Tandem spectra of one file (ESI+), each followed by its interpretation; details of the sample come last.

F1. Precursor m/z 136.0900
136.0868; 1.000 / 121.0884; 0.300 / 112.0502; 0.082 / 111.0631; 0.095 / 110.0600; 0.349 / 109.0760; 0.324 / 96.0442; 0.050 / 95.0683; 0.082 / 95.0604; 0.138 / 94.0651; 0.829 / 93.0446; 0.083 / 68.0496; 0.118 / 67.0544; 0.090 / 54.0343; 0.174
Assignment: Not annotated. RT = 5.7 min

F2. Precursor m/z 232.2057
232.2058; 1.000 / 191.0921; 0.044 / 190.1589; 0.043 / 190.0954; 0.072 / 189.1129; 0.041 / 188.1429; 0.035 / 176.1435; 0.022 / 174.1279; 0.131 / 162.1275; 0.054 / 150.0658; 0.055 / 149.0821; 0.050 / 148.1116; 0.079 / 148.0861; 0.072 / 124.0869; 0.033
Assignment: Ion C16H26N+, likely [M+H]+ of C16H25N; structure open. RT = 5.8 min

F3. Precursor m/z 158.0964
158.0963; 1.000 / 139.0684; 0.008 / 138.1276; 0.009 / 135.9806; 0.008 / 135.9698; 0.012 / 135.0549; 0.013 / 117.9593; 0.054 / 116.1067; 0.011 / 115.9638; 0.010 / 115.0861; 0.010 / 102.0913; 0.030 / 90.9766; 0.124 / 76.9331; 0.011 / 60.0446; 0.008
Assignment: Unknown. RT = 5.8 min

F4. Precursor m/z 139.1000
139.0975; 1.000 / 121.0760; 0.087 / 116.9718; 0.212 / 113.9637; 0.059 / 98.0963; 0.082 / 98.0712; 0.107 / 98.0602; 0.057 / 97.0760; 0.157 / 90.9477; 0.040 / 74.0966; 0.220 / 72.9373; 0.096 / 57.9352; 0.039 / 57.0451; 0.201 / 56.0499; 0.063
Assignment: Best ion formula, uncertain: C6H11N4+. RT = 5.8 min

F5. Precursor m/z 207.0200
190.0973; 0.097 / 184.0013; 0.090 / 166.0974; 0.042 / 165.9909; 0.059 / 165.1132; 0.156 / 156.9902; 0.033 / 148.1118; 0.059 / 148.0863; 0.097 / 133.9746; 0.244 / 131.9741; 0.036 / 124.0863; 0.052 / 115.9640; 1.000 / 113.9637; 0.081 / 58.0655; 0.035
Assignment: Not annotated. RT = 5.9 min

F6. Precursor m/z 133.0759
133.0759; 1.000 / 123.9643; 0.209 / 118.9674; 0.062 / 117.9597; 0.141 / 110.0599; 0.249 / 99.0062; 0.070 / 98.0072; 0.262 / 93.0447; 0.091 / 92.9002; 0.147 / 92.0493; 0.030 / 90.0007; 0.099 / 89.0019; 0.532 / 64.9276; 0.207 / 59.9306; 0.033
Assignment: Best ion formula, uncertain: C8H9N2+. This spectrum alone may not be enough to confirm it. Much of the strong signal is not assigned to this ion. RT = 5.9 min

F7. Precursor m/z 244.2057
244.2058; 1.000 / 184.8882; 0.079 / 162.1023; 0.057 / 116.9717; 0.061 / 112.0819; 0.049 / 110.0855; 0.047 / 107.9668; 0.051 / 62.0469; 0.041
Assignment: Best ion formula, uncertain: C17H26N+. RT = 5.9 min

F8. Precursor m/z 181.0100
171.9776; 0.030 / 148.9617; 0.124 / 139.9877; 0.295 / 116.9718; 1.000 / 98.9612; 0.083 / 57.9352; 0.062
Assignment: Likely inorganic or metal-containing ion. Estimated probability 0.80. RT = 6.0 min

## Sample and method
Instrument: Q Exactive
Sample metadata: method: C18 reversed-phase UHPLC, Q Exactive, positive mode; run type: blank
Project: SEED - Rat Cecum
Repository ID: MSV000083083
